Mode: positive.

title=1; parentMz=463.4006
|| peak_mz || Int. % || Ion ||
|| 463.4010 || 100.0 || C26H55O6+ precursor ||
|| 397.3691 || 4.4 || C25H49O3+ ||
|| 357.3363 || 5.4 || C22H45O3+ ||
|| 313.3099 || 13.9 || C20H41O2+ ||
|| 240.1535 || 11.9 ||  ||
|| 239.1499 || 66.2 || C10H23O6+ ||
|| 221.1387 || 5.7 ||  ||
|| 195.1234 || 6.2 || C8H19O5+ ||
|| 178.0935 || 4.9 ||  ||
|| 177.1136 || 25.0 ||  ||
|| 155.1790 || 5.0 || C11H23+ ||
|| 153.1624 || 4.7 ||  ||
|| 151.1102 || 5.1 ||  ||
|| 151.0925 || 4.8 ||  ||
|| 141.1636 || 14.5 || C10H21+ ||
|| 134.0889 || 9.6 ||  ||
|| 133.0851 || 70.6 ||  ||
|| 119.0817 || 4.9 ||  ||
|| 113.1335 || 5.9 ||  ||
|| 97.0943 || 5.4 ||  ||
|| 89.0591 || 71.5 ||  ||
|| 85.1022 || 6.8 ||  ||
Interpretation: Likely formula C26H54O6 ([M+H]+, ion C26H55O6+). This scan alone may not settle the call. Estimated probability 0.76. Eluted at 7.8 min.
Structure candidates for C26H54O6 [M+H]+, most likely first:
- 2-[2-[2-[2-(2-hexadecoxyethoxy)ethoxy]ethoxy]ethoxy]ethanol, CCCCCCCCCCCCCCCCOCCOCCOCCOCCOCCO (0.28)
- CCCCCCCCCCOCCOCCOCCOCCOCCOCCCCCC (0.03)
- something else (0.69)

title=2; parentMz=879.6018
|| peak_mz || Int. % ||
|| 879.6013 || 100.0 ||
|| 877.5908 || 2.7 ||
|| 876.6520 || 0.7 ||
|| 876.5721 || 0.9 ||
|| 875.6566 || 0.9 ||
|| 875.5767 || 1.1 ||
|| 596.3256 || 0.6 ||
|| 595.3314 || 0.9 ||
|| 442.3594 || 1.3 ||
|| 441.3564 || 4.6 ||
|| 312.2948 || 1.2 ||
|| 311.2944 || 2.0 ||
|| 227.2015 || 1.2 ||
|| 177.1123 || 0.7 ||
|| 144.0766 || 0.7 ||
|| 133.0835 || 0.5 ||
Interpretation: Best ion formula, uncertain: C44H88NaO15+. This ion alone may not settle the call. Eluted at 7.8 min.

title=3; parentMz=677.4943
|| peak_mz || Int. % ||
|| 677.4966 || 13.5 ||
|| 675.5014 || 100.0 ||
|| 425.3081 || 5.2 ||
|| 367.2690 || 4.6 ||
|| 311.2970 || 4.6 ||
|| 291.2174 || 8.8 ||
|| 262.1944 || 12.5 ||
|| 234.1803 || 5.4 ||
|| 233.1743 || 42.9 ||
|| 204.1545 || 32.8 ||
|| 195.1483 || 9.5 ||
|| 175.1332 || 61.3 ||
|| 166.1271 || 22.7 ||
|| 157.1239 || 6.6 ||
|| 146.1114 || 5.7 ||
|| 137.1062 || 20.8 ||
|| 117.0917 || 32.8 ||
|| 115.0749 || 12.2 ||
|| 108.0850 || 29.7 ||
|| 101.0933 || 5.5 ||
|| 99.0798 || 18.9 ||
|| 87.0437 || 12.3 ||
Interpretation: Fragments with one fitting formula: 117.0917 C6H13O2+, 87.0437 C4H7O2+. Eluted at 7.8 min.

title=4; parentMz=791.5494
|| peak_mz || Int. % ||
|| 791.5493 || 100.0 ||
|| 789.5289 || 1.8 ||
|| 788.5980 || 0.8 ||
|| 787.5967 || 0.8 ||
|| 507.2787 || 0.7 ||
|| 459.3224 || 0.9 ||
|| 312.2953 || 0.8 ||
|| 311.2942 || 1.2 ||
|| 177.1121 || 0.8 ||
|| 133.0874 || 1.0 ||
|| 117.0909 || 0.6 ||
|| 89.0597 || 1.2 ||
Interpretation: Best ion formula, uncertain: C40H80NaO13+. Eluted at 7.9 min.

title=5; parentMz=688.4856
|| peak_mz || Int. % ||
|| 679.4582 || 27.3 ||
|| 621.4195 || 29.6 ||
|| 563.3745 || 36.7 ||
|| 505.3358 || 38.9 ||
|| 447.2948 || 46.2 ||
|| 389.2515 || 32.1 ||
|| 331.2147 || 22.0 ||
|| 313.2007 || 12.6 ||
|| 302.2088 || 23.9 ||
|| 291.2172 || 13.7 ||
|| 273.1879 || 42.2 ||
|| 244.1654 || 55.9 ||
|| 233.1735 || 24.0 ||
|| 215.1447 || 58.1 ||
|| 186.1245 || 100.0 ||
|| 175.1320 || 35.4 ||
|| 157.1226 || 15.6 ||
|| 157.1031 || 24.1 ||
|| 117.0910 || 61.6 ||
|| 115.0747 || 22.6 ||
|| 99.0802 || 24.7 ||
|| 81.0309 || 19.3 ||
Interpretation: Fragments with one fitting formula: 157.1226 C9H17O2+, 117.0910 C6H13O2+. Eluted at 7.9 min.

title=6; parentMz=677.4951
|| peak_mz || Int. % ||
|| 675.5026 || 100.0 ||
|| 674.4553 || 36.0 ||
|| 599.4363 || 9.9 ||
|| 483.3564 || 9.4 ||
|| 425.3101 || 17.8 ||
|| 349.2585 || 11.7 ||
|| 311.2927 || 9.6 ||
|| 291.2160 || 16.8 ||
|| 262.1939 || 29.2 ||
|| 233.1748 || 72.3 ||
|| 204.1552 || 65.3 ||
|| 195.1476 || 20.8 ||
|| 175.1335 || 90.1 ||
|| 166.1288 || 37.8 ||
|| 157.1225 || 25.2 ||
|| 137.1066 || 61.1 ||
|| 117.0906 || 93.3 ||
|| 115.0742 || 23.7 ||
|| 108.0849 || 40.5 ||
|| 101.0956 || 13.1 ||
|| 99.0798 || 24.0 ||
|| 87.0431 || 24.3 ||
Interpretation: Fragments with one fitting formula: 157.1225 C9H17O2+, 137.1066 C8H13N2+. Eluted at 7.9 min.

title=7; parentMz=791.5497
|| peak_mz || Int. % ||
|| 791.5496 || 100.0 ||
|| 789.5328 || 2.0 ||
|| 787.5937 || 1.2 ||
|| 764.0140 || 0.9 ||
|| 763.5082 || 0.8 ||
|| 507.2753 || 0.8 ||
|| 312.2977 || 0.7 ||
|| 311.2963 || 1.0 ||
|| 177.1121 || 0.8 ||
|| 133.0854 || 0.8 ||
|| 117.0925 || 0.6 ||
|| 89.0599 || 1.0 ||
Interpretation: Best ion formula, uncertain: C40H80NaO13+. This ion alone may not settle the call. Eluted at 7.9 min.

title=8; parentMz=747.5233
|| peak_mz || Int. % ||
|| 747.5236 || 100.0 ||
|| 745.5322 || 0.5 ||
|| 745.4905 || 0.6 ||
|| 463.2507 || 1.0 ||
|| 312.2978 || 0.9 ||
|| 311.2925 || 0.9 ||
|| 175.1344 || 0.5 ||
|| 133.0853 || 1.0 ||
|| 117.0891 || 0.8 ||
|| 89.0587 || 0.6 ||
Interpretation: Best ion formula, uncertain: C38H76NaO12+. This scan alone may not settle the call. Eluted at 7.9 min.

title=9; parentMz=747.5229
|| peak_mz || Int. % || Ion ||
|| 747.5234 || 100.0 || C38H76NaO12+ precursor ||
|| 745.5051 || 0.5 ||  ||
|| 744.5679 || 0.6 ||  ||
|| 463.2519 || 0.8 || C20H40NaO10+ ||
|| 312.3000 || 0.8 ||  ||
|| 311.2947 || 0.6 || C20H39O2+ ||
|| 233.1768 || 0.7 ||  ||
|| 177.1115 || 0.6 || C8H17O4+ ||
|| 133.0865 || 0.7 || C6H13O3+ ||
|| 117.0907 || 0.6 || C6H13O2+ ||
|| 89.0592 || 0.8 || C4H9O2+ ||
Interpretation: Best ion formula, uncertain: C38H76NaO12+. Estimated probability 0.54. Eluted at 7.9 min.
Structure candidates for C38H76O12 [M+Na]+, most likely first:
- CCCCCCCCCCCCCCCCCC(=O)OCCOCCOCCOCCOCCOCCOCCOCCOCCOCCO (0.48)
- something else (0.52)

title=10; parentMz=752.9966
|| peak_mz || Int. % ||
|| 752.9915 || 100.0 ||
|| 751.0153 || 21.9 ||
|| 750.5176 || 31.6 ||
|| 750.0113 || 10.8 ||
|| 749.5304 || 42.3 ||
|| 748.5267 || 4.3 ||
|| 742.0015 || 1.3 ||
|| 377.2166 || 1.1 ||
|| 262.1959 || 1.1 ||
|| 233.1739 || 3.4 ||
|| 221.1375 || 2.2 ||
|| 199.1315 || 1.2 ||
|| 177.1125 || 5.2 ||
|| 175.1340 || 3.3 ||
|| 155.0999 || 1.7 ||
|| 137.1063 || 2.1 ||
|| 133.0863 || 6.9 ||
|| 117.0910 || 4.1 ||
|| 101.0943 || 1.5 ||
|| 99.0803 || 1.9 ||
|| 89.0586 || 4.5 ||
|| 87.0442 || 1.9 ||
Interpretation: Fragments with one fitting formula: 133.0863 C6H13O3+, 117.0910 C6H13O2+. Possible markers: 133.0863 (polyethylene glycol unit). Eluted at 7.9 min.

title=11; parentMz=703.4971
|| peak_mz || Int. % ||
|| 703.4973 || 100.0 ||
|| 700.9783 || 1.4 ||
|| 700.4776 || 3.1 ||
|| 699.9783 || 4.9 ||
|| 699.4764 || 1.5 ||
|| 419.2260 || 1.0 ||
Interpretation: Best ion formula, uncertain: C36H72NaO11+. This scan alone may not settle the call. Eluted at 7.9 min.

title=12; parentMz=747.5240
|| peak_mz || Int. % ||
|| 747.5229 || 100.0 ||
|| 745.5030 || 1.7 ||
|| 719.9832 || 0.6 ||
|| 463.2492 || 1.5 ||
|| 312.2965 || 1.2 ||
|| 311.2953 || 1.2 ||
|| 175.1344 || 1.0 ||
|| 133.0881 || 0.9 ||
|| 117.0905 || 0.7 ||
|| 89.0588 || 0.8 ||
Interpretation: Best ion formula, uncertain: C38H76NaO12+. This scan alone may not settle the call. Eluted at 7.9 min.

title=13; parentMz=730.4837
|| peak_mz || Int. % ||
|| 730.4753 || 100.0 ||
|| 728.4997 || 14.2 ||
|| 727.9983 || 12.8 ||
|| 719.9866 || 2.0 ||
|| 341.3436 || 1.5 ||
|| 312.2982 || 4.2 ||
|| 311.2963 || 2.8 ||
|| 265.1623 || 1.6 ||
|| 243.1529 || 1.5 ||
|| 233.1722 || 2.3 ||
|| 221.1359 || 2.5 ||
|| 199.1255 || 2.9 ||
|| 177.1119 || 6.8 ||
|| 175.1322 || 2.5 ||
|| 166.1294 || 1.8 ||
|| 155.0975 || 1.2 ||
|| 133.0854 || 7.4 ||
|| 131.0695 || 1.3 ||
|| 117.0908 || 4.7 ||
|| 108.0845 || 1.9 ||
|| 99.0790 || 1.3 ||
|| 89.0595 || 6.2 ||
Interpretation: Fragments with one fitting formula: 117.0908 C6H13O2+, 89.0595 C4H9O2+. Possible markers: 89.0595 (polyethylene glycol unit). Eluted at 7.9 min.

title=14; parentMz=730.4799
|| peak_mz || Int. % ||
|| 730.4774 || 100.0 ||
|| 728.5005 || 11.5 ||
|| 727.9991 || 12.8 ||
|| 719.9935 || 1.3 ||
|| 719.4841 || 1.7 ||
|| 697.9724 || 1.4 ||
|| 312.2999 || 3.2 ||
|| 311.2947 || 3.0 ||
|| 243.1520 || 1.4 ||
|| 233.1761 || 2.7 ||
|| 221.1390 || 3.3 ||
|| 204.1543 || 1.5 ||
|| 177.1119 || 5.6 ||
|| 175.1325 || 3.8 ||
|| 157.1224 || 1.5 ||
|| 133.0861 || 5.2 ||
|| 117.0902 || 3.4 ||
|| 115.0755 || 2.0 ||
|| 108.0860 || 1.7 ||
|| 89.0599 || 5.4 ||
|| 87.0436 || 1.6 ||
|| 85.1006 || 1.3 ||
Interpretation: Fragments with one fitting formula: 157.1224 C9H17O2+, 133.0861 C6H13O3+, 115.0755 C6H11O2+, 89.0599 C4H9O2+, 87.0436 C4H7O2+, 85.1006 C6H13+. Possible markers: 133.0861 (polyethylene glycol unit), 89.0599 (polyethylene glycol unit). Eluted at 7.9 min.

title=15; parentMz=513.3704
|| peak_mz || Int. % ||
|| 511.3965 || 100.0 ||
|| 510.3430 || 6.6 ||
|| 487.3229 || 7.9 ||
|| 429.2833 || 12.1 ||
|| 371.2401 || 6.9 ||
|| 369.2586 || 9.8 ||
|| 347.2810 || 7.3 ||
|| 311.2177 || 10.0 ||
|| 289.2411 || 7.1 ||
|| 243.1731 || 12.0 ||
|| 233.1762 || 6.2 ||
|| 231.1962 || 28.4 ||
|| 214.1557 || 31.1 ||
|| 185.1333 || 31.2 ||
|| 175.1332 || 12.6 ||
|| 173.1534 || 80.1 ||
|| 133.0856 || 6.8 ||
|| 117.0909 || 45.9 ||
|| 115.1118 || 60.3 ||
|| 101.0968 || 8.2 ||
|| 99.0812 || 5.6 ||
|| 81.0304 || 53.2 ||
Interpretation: Fragments with one fitting formula: 117.0909 C6H13O2+, 115.1118 C7H15O+, 101.0968 C6H13O+. Eluted at 7.9 min.

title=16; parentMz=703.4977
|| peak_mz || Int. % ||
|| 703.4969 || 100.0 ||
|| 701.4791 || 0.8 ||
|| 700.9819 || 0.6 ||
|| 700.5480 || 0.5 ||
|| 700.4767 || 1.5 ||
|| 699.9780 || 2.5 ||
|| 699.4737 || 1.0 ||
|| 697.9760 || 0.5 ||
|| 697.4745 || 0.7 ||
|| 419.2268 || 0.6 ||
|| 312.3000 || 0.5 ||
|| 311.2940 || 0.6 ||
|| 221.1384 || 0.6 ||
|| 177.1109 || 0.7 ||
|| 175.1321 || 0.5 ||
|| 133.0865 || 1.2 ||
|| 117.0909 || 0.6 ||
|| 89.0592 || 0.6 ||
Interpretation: Best ion formula, uncertain: C36H72NaO11+. This scan alone may not settle the call. Eluted at 7.9 min.

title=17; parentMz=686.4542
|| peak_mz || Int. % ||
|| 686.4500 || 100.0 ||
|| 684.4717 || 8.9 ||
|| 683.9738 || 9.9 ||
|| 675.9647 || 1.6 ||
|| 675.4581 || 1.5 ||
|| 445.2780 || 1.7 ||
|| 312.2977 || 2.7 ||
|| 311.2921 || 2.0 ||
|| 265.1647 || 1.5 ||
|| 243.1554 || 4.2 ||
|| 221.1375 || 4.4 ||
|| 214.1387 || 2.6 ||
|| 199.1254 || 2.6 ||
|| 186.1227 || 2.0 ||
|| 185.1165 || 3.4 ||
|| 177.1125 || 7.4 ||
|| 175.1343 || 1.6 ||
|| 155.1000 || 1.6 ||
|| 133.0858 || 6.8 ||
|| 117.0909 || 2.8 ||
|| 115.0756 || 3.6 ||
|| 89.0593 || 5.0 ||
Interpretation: Fragments with one fitting formula: 133.0858 C6H13O3+, 117.0909 C6H13O2+, 115.0756 C6H11O2+, 89.0593 C4H9O2+. Possible markers: 133.0858 (polyethylene glycol unit), 89.0593 (polyethylene glycol unit). Eluted at 7.9 min.

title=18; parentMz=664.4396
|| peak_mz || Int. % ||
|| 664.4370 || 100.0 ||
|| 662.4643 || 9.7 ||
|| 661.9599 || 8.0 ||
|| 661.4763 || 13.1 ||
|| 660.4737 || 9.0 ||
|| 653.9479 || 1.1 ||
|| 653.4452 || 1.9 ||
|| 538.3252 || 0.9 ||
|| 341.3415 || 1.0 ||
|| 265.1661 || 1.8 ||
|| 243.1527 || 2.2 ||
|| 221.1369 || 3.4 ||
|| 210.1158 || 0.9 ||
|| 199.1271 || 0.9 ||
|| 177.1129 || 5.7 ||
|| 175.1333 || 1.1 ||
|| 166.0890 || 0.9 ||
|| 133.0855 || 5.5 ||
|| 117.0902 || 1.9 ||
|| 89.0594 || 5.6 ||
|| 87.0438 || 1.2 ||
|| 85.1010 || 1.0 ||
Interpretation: Fragments with one fitting formula: 89.0594 C4H9O2+, 87.0438 C4H7O2+, 85.1010 C6H13+. Possible markers: 89.0594 (polyethylene glycol unit). Eluted at 8.0 min.

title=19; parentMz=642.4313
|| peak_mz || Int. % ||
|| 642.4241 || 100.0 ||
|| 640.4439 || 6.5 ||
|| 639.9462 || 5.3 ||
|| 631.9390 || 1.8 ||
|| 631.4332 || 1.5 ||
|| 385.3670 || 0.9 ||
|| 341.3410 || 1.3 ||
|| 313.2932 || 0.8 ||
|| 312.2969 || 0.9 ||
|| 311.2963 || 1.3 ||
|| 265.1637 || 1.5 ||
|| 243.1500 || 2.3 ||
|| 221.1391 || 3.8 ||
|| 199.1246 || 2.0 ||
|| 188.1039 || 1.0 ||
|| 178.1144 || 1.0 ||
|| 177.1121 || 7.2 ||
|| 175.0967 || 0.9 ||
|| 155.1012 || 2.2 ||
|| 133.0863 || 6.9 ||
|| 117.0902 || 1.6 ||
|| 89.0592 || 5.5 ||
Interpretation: Fragments with one fitting formula: 133.0863 C6H13O3+, 89.0592 C4H9O2+. Possible markers: 133.0863 (polyethylene glycol unit), 89.0592 (polyethylene glycol unit). Eluted at 8.0 min.

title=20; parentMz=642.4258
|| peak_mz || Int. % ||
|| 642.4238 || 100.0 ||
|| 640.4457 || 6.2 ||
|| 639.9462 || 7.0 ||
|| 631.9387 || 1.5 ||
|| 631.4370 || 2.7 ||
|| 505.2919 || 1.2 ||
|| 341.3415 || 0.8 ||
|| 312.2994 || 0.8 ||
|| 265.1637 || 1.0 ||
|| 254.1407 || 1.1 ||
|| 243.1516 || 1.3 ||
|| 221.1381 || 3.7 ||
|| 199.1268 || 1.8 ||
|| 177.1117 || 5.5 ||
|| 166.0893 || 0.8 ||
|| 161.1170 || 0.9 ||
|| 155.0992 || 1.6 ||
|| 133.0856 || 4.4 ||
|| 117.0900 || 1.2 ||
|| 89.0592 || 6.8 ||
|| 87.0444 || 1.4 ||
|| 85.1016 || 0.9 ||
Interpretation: Fragments with one fitting formula: 161.1170 C8H17O3+, 89.0592 C4H9O2+, 87.0444 C4H7O2+, 85.1016 C6H13+. Possible markers: 89.0592 (polyethylene glycol unit). Eluted at 8.0 min.

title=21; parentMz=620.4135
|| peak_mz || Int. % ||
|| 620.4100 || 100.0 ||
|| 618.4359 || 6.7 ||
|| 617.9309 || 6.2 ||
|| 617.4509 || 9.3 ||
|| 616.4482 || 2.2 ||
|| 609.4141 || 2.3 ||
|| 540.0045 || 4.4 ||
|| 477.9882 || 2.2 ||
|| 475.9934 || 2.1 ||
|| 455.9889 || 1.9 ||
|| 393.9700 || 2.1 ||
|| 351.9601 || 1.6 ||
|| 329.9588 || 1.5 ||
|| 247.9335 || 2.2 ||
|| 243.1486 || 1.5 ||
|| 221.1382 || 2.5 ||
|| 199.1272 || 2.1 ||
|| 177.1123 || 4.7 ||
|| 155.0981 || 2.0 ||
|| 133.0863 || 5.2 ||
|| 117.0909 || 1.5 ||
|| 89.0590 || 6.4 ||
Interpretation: Fragments with one fitting formula: 133.0863 C6H13O3+, 117.0909 C6H13O2+, 89.0590 C4H9O2+. Possible markers: 133.0863 (polyethylene glycol unit), 89.0590 (polyethylene glycol unit). Eluted at 8.0 min.

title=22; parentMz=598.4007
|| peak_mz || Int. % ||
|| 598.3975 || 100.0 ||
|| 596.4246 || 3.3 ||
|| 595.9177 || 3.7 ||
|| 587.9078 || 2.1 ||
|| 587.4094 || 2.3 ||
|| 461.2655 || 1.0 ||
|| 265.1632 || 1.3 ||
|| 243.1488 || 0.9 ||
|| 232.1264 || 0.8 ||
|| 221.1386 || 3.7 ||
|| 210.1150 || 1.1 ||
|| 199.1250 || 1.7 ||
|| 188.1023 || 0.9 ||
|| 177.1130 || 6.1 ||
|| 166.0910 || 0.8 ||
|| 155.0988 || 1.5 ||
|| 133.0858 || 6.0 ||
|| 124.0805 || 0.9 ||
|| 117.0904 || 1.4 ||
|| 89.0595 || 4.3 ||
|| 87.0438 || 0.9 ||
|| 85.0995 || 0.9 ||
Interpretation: Fragments with one fitting formula: 133.0858 C6H13O3+, 89.0595 C4H9O2+, 87.0438 C4H7O2+. Possible markers: 133.0858 (polyethylene glycol unit), 89.0595 (polyethylene glycol unit). Eluted at 8.0 min.
